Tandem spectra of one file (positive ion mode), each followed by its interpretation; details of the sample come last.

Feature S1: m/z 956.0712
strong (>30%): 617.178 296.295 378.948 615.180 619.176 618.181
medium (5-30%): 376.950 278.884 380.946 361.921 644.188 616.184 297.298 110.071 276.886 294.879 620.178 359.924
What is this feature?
No annotation. tR 16.5 min.

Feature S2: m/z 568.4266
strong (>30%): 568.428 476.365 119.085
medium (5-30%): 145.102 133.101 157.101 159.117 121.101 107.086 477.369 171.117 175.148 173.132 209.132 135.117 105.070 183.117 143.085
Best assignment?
Formula candidates: C38H54N3O+ (100% of fragment height). By mass alone: 145.102 C11H13+, 133.101 C10H13+, 119.085 C9H11+. tR 16.7 min.

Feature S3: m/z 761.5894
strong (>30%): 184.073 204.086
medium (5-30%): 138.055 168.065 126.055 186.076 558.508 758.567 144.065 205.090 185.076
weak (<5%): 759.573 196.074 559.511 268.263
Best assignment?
Mass differences fit C8H13NO5 to 558.508. By mass alone: 144.065 C6H10NO3+. tR 16.7 min.

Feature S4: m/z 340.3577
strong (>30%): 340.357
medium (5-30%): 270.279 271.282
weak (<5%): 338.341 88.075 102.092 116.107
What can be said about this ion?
[M+H]+ of C22H45NO; a weak lead is amylamine-C17:0, CCCCCCCCCCCCCCCCC(=O)NCCCCC or something close to it. Likely class: Fatty Acyls. tR 16.8 min.
Chance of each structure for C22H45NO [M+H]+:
  amylamine-C17:0, CCCCCCCCCCCCCCCCC(=O)NCCCCC, p=0.52
  CCCCCCCCCCCCCCCCC(=O)NCCC(C)C (in silico), p=0.07
  not listed, p=0.41

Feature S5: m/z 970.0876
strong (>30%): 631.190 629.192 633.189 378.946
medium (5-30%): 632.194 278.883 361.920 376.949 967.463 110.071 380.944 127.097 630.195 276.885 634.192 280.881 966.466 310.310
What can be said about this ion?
By mass alone: 127.097 C5H11N4+, 110.071 C5H8N3+. tR 16.9 min.

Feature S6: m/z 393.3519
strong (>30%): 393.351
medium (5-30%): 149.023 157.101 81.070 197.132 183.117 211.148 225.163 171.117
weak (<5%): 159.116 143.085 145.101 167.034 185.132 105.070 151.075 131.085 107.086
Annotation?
Tentative composition C29H45+. Another ion of the same compound would help confirm this. tR 17.0 min.

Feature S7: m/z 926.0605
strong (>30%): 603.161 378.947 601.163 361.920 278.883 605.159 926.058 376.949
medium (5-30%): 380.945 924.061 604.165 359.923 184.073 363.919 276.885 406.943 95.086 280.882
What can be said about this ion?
By mass alone: 95.086 C7H11+. tR 17.1 min.

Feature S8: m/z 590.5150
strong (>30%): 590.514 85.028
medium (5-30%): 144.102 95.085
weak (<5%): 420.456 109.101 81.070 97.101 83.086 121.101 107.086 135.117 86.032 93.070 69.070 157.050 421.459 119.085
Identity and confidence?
Formula candidates: C37H68NO4+ (89% of fragment height). By mass alone: 109.101 C8H13+, 95.085 C7H11+, 85.028 C4H5O2+. tR 17.1 min.

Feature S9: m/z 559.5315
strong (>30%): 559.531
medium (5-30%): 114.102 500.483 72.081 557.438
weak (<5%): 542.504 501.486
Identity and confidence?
Tentative composition C35H67N4O+. tR 17.2 min.

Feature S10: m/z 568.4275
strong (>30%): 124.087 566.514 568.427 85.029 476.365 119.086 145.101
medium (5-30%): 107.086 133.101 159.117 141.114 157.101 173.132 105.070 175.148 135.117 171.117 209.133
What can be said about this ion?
By mass alone: 145.101 C11H13+, 119.086 C9H11+, 85.029 C4H5O2+. tR 17.4 min.

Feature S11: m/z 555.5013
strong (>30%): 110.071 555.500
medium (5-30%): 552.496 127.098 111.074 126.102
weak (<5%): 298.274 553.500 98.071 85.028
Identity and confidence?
By mass alone: 126.102 C6H12N3+, 110.071 C5H8N3+. tR 17.4 min.

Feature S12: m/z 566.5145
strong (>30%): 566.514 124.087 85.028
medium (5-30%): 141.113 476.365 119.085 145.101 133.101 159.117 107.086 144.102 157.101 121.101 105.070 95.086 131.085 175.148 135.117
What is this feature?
By mass alone: 145.101 C11H13+, 119.085 C9H11+, 85.028 C4H5O2+. tR 17.4 min.

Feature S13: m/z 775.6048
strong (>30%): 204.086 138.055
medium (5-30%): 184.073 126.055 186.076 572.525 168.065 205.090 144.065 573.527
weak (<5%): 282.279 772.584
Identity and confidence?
Likely formula C42H82N2O10 ([M+H]+, ion C42H83N2O10+). tR 17.4 min.
Chance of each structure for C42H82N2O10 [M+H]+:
  CCCCCCCCCCCCCCC(O)C(=O)NC(COC1OC(CO)C(O)C(O)C1NC(C)=O)C(O)C(O)CCCCCCCCCCCC(C)C (in silico), p=0.14
  CCCCCCCCCCCCCCC(O)C(=O)NC(COC1OC(CO)C(O)C(O)C1NC(C)=O)C(O)C(O)CCCCCCCCCCCCCC, p=0.05
  not listed, p=0.81

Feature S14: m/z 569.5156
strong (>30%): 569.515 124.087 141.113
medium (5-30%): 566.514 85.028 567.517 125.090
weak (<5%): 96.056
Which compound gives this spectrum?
Tentative composition C36H65N4O+. tR 17.5 min.

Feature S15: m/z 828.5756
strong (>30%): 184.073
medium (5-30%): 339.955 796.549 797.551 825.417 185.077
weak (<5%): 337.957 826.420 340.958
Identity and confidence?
Tentative composition C43H84NNaO10P+. Another ion of the same compound would help confirm this. tR 17.5 min.

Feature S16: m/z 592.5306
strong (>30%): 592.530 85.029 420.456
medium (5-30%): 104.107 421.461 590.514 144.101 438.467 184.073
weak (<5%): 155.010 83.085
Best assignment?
Tentatively the lipid CAR 30:2 (C37H69NO4, [M+H]+). tR 17.5 min.

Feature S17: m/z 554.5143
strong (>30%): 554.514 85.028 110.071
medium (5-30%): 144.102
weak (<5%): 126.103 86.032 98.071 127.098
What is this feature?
Tentative composition C34H68NO4+. Likely class: Fatty Acyls. tR 17.6 min.

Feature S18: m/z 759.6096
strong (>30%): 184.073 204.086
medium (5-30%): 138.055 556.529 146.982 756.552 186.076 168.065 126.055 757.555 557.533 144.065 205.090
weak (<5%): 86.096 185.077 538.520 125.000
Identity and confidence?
Mass differences fit C8H13NO5 to 556.529. By mass alone: 168.065 C8H10NO3+, 138.055 C7H8NO2+, 126.055 C6H8NO2+. tR 17.7 min.

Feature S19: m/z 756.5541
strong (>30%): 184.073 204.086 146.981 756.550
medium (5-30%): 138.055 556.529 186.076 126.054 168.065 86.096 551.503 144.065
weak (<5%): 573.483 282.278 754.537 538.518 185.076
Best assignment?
Likely formula C42H78NO8P ([M+H]+, ion C42H79NO8P+). tR 17.7 min.

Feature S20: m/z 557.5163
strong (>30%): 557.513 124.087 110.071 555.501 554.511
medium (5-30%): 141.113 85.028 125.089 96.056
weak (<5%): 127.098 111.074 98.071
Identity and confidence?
By mass alone: 141.113 C6H13N4+, 124.087 C6H10N3+, 110.071 C5H8N3+. tR 17.8 min.

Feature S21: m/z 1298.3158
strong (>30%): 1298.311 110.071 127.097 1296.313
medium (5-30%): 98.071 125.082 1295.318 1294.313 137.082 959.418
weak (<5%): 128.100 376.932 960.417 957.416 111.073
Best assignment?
By mass alone: 127.097 C5H11N4+, 110.071 C5H8N3+, 98.071 C4H8N3+. tR 17.8 min.

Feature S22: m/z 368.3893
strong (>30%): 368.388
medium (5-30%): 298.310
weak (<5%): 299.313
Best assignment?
Likely formula C24H49NO ([M+H]+, ion C24H50NO+). Likely class: Fatty Acyls. tR 17.8 min.
Chance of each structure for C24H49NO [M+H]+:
  amylamine-C19:0, CCCCCCCCCCCCCCCCCCC(=O)NCCCCC, p=0.13
  CCCCCCCCCCCCCCCCCCC(=O)NCCC(C)C (in silico), p=0.04
  CCCCCCCCCCCCCCCCCCC(=O)NCC(C)CC (in silico), p=0.03
  not listed, p=0.80

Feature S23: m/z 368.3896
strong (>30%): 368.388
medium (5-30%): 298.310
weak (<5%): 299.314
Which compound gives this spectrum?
Likely formula C24H49NO ([M+H]+, ion C24H50NO+). Likely class: Fatty Acyls. tR 17.8 min.
Chance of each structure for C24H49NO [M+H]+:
  amylamine-C19:0, CCCCCCCCCCCCCCCCCCC(=O)NCCCCC, p=0.13
  CCCCCCCCCCCCCCCCCCC(=O)NCCC(C)C (in silico), p=0.04
  CCCCCCCCCCCCCCCCCCC(=O)NCC(C)CC (in silico), p=0.03
  not listed, p=0.80

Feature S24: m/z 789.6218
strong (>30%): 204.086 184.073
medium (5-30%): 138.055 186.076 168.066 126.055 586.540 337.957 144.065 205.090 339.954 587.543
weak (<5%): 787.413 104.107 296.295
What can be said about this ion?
Mass differences fit C8H13NO5 to 586.540. By mass alone: 168.066 C8H10NO3+, 138.055 C7H8NO2+, 126.055 C6H8NO2+. tR 17.9 min.

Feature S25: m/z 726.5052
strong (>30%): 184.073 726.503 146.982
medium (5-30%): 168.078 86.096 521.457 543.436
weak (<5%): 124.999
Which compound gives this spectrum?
Tentatively the lipid PC 32:4 (C40H72NO8P, [M+H]+). A better scan would help confirm this. tR 18.0 min.

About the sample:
Organism: Iotrochota (sponge)
Preparation in this study: Freeze-dried sponge tissue extracted in dichloromethane-methanol 1:1, resuspended in methanol; C18 reversed-phase UPLC, Bruker ImpactII Qq-TOF, positive ESI, data-dependent MS/MS.
Extract: dichloromethane-methanol (1:1)
Setting: Solomon Islands
Material: frozen sponge tissue
Method: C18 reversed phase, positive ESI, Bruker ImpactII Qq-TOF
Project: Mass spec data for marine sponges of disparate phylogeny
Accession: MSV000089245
